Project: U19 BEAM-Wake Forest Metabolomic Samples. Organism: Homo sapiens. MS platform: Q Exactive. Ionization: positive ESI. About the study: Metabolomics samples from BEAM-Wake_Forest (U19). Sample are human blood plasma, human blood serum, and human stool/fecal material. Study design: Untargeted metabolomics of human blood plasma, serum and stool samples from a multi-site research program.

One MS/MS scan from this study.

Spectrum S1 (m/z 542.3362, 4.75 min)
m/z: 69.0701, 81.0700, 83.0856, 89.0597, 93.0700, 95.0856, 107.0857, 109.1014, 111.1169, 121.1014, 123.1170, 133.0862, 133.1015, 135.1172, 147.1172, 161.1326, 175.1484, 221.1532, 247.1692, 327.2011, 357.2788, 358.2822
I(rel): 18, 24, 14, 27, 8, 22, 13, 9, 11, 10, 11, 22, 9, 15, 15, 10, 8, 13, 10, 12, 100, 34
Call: Low-mass fragments fit 161.1326 C12H17+, 147.1172 C11H15+, 135.1172 C10H15+, 133.1015 C10H13+, 133.0862 C6H13O3+, 123.1170 C9H15+, 121.1014 C9H13+, 111.1169 C8H15+, 109.1014 C8H13+, 107.0857 C8H11+, 95.0856 C7H11+, 93.0700 C7H9+, 89.0597 C4H9O2+, 83.0856 C6H11+, 81.0700 C6H9+, 69.0701 C5H9+. Often a marker: 133.0862 (polyethylene glycol unit), 89.0597 (polyethylene glycol unit); isomers are possible.
